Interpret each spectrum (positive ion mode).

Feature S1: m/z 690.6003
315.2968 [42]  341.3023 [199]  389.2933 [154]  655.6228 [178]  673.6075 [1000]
Best ion formula, uncertain: C43H80NO5+. This scan alone may not settle the call. Much of the strong signal is not assigned to this ion. It comes off at 63.2 min.

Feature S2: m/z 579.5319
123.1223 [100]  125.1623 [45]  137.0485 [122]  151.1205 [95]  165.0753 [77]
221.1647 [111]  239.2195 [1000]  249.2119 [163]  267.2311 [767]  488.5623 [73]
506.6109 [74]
Composition C37H71O4+; not identified further. This scan alone may not settle the call. It comes off at 63.3 min.

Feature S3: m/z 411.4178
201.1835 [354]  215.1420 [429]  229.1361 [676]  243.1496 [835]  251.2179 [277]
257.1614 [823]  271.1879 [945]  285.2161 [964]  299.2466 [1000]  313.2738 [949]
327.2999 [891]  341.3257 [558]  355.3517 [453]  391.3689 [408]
Best ion formula, uncertain: C27H55O2+. This scan alone may not settle the call. Much of the strong signal is not assigned to this ion. It comes off at 62.6 min.

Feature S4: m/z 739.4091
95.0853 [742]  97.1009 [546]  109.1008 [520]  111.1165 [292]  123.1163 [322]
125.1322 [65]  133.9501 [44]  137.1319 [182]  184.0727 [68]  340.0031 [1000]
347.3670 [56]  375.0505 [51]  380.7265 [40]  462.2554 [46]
Low-mass fragments fit 137.1319 C10H17+, 125.1322 C9H17+, 123.1163 C9H15+, 111.1165 C8H15+, 109.1008 C8H13+, 97.1009 C7H13+, 95.0853 C7H11+. It comes off at 63.2 min.

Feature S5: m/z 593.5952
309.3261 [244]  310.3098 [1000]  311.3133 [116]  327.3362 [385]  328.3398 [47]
Likely CCCCCCCCCCCCCCCCCC(=O)NCCNC(=O)CCCCCCCCCCCCCCCCC or a close isomer (C38H76N2O2, [M+H]+). Confidence 0.75. It comes off at 62.7 min.
Ranked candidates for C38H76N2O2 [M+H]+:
  0.75 CCCCCCCCCCCCCCCCCC(=O)NCCNC(=O)CCCCCCCCCCCCCCCCC
  0.25 none of these
Peak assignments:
  309.3261: C20H41N2+
  310.3098: C20H40NO+
  327.3362: C20H43N2O+

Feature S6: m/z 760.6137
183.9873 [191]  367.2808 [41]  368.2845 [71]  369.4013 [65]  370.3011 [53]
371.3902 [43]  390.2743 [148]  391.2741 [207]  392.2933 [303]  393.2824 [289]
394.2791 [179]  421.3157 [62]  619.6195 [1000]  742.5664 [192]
Best ion formula, uncertain: C43H87NO7P+. This scan alone may not settle the call. It comes off at 62.6 min.

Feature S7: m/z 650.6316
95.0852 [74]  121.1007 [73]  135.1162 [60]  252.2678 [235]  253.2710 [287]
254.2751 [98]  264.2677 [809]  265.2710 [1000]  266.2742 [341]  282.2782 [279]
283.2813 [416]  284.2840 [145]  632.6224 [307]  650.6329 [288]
Best ion formula, uncertain: C42H82NO3+. What was isolated is the M+2 isotope of that ion. It comes off at 62.8 min.

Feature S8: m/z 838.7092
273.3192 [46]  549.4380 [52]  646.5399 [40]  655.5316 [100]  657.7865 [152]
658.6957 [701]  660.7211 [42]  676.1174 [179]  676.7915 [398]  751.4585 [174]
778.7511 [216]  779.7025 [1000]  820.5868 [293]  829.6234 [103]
Composition C50H96NO8+; not identified further. This scan alone may not settle the call. It comes off at 63.2 min.

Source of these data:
Species: Mus musculus
Mass spectrometer: LTQ Orbitrap Velos
Run details: extract: MPLEx chloroform/methanol, lipid phase; method: LC-MS/MS lipidomics, positive mode, C18 150 mm; time: 6 days; material: brain cortex; treatment: mock (PBS); strain: C57BL/6J
Title: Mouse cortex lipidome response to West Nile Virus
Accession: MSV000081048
